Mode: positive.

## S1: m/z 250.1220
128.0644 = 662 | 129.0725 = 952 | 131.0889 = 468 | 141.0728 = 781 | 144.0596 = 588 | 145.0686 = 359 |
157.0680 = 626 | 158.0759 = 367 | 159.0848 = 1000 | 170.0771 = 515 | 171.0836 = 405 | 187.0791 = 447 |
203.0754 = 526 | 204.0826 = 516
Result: Ranked ion formulas (unconfirmed): C9H20N3O3S+ (100% of fragment height). Observed at 3.1 min.

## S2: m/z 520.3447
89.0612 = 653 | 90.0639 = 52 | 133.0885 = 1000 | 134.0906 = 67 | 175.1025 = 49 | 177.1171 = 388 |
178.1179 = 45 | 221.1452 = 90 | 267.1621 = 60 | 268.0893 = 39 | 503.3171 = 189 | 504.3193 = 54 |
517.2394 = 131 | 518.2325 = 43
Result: Losses from the precursor: NH3 to 503.3171. Low-mass fragments fit 89.0612 C4H9O2+. Observed at 3.2 min.

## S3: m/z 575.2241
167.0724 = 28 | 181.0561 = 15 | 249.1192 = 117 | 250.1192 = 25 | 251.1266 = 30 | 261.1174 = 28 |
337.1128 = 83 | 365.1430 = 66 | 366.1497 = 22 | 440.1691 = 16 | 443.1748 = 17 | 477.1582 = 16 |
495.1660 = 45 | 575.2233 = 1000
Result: Best ion formula, uncertain: C31H36NaO9+. This scan alone may not settle the call. Observed at 3.3 min.

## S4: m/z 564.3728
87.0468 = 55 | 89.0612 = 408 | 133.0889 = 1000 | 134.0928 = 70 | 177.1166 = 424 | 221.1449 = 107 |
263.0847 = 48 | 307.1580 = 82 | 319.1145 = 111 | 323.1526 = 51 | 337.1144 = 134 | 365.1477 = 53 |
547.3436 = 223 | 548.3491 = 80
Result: Losses from the precursor: NH3 to 547.3436. Low-mass fragments fit 89.0612 C4H9O2+. Observed at 3.3 min.

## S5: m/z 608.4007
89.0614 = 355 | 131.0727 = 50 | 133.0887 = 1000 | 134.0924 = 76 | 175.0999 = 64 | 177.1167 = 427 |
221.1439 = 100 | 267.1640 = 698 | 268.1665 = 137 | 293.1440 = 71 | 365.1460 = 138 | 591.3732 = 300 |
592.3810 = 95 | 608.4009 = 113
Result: Ranked ion formulas (unconfirmed): C30H58NO11+ (95% of fragment height). Losses from the precursor: NH3 to 591.3732. Low-mass fragments fit 89.0614 C4H9O2+. Observed at 3.4 min.

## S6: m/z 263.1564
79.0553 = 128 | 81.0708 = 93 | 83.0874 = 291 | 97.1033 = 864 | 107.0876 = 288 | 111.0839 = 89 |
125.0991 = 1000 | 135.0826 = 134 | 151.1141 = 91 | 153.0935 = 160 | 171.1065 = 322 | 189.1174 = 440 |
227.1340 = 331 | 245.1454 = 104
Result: Losses from the precursor: H2O to 245.1454, 2 H2O to 227.1340. Low-mass fragments fit 107.0876 C8H11+, 83.0874 C6H11+, 81.0708 C6H9+, 79.0553 C6H7+. Observed at 3.4 min.

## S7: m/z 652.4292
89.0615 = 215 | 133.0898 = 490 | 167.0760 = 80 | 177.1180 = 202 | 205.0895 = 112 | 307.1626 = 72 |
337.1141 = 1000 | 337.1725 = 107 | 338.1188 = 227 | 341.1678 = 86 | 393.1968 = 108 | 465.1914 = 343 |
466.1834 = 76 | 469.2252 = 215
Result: Best ion formula, uncertain: C32H62NO12+. The call may need more than this one scan. (p = 0.57). Observed at 3.5 min.
Peaks: 469.2252 = C20H37O12+; 337.1141 = C13H21O10+; 89.0615 = C4H9O2+

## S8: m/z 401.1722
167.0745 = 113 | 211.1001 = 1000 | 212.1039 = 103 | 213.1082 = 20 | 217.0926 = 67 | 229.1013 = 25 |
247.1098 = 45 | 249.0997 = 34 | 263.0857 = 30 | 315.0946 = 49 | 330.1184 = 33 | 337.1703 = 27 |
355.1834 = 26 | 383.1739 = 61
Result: Ranked ion formulas (unconfirmed): C21H25N2O6+ (87% of fragment height). Observed at 3.5 min.

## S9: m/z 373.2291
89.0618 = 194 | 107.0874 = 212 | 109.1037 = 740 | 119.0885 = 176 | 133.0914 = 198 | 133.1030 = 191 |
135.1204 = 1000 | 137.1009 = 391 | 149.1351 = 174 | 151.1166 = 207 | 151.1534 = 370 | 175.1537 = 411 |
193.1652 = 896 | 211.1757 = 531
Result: Losses from the precursor: C6H10O5 to 211.1757, C6H12O6 to 193.1652. Low-mass fragments fit 107.0874 C8H11+, 89.0618 C4H9O2+. Observed at 3.6 min.

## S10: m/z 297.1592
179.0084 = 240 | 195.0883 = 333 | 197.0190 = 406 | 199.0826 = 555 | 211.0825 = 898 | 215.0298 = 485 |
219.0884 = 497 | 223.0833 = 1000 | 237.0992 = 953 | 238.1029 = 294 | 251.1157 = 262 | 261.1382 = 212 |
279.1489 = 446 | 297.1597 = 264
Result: C18H21N2O2+; most likely C18H20N2O2 as [M+H]+. No structure assigned. Some main peaks are unassigned, so the spectrum may be mixed. Observed at 3.8 min.

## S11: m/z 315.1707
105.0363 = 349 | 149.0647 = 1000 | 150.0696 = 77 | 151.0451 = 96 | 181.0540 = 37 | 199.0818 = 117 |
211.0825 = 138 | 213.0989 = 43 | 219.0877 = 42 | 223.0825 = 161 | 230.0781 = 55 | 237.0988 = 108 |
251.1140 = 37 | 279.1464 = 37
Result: Best ion formula, uncertain: C18H23N2O3+. Another ion of the same compound would help confirm this. Some main peaks are unassigned, so the spectrum may be mixed. Observed at 3.8 min.

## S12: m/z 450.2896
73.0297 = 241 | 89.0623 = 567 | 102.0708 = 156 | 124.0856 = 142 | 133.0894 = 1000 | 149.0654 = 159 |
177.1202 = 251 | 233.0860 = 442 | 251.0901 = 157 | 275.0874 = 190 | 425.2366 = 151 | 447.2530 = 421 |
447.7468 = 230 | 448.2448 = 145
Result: Low-mass fragments fit 73.0297 C3H5O2+. Observed at 3.8 min.

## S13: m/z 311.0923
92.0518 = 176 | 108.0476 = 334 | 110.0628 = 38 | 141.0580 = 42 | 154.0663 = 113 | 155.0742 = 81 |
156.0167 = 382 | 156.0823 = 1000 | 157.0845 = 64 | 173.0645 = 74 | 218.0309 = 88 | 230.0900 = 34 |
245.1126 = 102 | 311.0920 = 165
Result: Unknown. Observed at 3.9 min.

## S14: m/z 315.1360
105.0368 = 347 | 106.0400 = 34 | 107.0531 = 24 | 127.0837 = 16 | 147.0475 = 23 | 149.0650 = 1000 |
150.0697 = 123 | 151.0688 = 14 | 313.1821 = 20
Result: Best ion formula, uncertain: C16H24ClO4+. Another ion of the same compound would help confirm this. Some main peaks are unassigned, so the spectrum may be mixed. Observed at 4.2 min.

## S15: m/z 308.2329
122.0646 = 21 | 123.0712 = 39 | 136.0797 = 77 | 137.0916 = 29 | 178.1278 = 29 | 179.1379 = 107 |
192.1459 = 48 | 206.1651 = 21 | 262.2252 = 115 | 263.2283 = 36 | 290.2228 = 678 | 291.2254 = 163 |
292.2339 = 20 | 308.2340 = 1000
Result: Ranked ion formulas (unconfirmed): C17H30N3O2+ (35% of fragment height). The first would be C17H29N3O2 as [M+H]+. If C17H30N3O2+: fragment formulas: 290.2228 C17H28N3O+, 262.2252 C16H28N3+. Losses from the precursor: H2O to 290.2228, CH2O2 to 262.2252. Observed at 4.2 min.

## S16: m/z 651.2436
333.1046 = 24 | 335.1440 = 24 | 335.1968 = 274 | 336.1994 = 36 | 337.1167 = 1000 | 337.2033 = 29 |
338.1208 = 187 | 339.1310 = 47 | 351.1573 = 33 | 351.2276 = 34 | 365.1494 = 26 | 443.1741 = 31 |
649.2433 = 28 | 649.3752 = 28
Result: Best ion formula, uncertain: C34H36N4NaO8+. (p = 0.64). Observed at 4.3 min.

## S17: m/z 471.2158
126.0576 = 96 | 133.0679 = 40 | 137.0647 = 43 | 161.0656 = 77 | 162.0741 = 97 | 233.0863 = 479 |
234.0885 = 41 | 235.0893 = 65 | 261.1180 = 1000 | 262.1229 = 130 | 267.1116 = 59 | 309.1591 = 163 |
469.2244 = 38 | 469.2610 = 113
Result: Best ion formula, uncertain: C23H32N2NaO7+. Another ion of the same compound would help confirm this. (p = 0.64). Observed at 4.4 min.
Peaks: 309.1591 = C17H22N2NaO2+

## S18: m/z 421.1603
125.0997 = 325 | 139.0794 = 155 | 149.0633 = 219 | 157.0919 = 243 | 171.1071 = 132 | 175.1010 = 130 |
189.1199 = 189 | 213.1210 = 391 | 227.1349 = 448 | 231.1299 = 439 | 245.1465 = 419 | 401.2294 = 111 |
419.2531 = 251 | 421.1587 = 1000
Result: Best ion formula, uncertain: C23H26NaO6+. Another ion of the same compound would help confirm this. Some main peaks are unassigned, so the spectrum may be mixed. Observed at 4.6 min.

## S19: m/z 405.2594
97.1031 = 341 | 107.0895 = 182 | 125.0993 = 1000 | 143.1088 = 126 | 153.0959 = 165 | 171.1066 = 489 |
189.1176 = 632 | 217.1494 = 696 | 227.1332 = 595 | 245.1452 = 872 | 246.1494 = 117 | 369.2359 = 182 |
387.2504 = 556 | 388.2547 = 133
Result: Best ion formula, uncertain: C24H37O5+. This scan alone may not settle the call. Some main peaks are unassigned, so the spectrum may be mixed. Observed at 4.7 min.

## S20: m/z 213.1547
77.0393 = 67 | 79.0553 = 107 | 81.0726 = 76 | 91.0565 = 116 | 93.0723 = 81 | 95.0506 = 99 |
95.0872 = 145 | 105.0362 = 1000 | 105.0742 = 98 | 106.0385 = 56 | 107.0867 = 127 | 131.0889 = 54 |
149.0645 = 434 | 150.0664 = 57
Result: Not annotated. Observed at 4.7 min.

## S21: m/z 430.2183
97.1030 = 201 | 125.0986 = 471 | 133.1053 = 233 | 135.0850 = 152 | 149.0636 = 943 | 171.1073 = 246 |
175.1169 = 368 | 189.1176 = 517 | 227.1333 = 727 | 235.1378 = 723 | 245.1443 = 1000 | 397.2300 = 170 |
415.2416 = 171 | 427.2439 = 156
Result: Low-mass fragments fit 97.1030 C7H13+. Observed at 4.8 min.

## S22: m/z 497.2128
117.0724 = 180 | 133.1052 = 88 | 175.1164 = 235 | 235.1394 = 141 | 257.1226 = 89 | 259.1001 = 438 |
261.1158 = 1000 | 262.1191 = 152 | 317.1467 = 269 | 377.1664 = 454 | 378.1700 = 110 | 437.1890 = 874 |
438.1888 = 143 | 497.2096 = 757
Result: Losses from the precursor: C2H4O2 to 437.1890, C6H12O6 to 317.1467. Observed at 4.8 min.

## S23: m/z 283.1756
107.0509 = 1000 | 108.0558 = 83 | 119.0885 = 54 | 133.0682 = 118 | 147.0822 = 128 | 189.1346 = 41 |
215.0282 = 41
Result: Ranked ion formulas (unconfirmed): C13H23N4O3+ (70% of fragment height). Observed at 4.8 min.

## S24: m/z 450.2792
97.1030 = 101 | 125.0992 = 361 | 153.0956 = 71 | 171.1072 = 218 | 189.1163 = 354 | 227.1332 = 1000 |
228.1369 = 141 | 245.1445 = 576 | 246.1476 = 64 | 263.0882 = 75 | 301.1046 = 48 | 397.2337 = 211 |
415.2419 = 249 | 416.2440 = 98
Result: Losses from the precursor: H2O + NH3 to 415.2419. Low-mass fragments fit 97.1030 C7H13+. Observed at 4.9 min.

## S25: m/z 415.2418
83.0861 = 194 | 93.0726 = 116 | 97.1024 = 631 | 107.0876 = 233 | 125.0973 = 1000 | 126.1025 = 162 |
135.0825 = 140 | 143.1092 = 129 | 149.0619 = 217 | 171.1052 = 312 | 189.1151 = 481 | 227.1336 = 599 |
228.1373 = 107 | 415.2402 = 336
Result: Best ion formula, uncertain: C23H36NaO5+. Another ion of the same compound would help confirm this. (p = 0.55). Observed at 4.9 min.
Peaks: 149.0619 = C9H9O2+; 135.0825 = C9H11O+; 125.0973 = C8H13O+; 107.0876 = C8H11+; 97.1024 = C7H13+; 83.0861 = C6H11+

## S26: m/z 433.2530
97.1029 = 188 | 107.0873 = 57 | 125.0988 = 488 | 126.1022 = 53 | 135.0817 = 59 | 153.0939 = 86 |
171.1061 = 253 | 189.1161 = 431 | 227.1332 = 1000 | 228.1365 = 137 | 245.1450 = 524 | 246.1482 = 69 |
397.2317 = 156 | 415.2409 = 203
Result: Losses from the precursor: H2O to 415.2409, 2 H2O to 397.2317. Low-mass fragments fit 107.0873 C8H11+, 97.1029 C7H13+. Observed at 4.9 min.

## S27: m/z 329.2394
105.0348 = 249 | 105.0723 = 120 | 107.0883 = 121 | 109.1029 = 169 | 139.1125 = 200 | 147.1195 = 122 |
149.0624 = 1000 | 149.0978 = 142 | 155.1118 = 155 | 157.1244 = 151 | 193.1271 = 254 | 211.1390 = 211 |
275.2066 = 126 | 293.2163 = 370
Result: Losses from the precursor: 2 H2O to 293.2163, 3 H2O to 275.2066. Low-mass fragments fit 109.1029 C8H13+. Observed at 5.0 min.

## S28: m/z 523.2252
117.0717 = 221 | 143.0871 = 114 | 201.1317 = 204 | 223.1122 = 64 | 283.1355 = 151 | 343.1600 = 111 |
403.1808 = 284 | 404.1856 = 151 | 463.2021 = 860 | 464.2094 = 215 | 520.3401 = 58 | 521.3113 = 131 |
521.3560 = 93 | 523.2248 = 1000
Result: Losses from the precursor: C2H4O2 to 463.2021, C6H12O6 to 343.1600. Observed at 5.0 min.

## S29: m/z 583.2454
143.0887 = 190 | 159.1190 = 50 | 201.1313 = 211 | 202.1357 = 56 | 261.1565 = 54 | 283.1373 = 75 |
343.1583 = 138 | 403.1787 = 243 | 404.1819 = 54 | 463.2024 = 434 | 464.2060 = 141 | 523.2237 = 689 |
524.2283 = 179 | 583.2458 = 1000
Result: Ranked ion formulas (unconfirmed): C26H39N4O9S+ (97% of fragment height). Losses from the precursor: C2H4O2 to 523.2237, C6H12O6 to 403.1787. Observed at 5.0 min.

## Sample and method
Species: Homo sapiens
MS platform: maXis
Preparation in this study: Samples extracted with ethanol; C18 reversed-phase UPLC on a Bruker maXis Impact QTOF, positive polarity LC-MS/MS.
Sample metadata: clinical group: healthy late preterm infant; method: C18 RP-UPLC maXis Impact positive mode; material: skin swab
